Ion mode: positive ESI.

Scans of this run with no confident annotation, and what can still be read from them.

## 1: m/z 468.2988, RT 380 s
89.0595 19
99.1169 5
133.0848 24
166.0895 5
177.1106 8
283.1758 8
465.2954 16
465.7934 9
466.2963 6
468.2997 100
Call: Fragments with one fitting formula: 99.1169 C7H15+, 89.0595 C4H9O2+. Often a marker: 89.0595 (polyethylene glycol unit); isomers are possible.

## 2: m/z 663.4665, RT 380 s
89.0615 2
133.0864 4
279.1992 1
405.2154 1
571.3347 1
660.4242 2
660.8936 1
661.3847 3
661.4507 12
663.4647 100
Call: Composition C33H68NaO11+; not identified further. Another ion of the same compound would help confirm this.

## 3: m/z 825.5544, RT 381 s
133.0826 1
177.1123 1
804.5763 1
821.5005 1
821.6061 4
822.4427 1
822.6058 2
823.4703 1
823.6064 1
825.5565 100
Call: Ion formula probably C40H82NaO15+. Another ion of the same compound would help confirm this.

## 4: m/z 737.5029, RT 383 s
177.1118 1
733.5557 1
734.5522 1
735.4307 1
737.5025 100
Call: Ion formula probably C36H74NaO13+. This scan alone may not settle the call.

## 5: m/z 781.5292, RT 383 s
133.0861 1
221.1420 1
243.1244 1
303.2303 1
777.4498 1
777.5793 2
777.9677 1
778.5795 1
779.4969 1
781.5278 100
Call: Ion formula probably C38H78NaO14+. Another ion of the same compound would help confirm this.

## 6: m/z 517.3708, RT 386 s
89.0594 2 C4H9O2+
133.0855 2 C6H13O3+
166.0886 1
177.1121 2 C8H17O4+
199.1266 1
517.3713 100 C26H54NaO8+ precursor
Call: [M+Na]+ of C26H54O8; a weak lead is Dodecylheptaglycol, CCCCCCCCCCCCOCCOCCOCCOCCOCCOCCOCCO or something close to it. This scan alone may not settle the call.
Candidates for C26H54O8 [M+Na]+, with the chance of each: Dodecylheptaglycol, CCCCCCCCCCCCOCCOCCOCCOCCOCCOCCOCCO, p=0.64 | other, p=0.36

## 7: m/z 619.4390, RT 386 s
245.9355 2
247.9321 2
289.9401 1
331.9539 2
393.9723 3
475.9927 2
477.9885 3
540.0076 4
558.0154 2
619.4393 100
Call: Ion formula probably C31H64NaO10+. Another ion of the same compound would help confirm this.

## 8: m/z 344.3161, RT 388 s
88.0750 21 C4H10NO+
106.0859 86 C4H12NO2+
107.0897 3
283.2636 16 C18H35O2+ loss of C2H7NO
284.2649 3
326.3056 6 C20H40NO2+ loss of H2O
342.2678 3
344.3164 100 C20H42NO3+ precursor
Call: Likely N,N-bis(2-hydroxyethyl)hexadecanamide, CCCCCCCCCCCCCCCC(=O)N(CCO)CCO or a close isomer (C20H41NO3, [M+H]+). Class: Fatty Acyls.
Candidates for C20H41NO3 [M+H]+, with the chance of each: N,N-bis(2-hydroxyethyl)hexadecanamide, CCCCCCCCCCCCCCCC(=O)N(CCO)CCO, p=0.78 | other, p=0.22
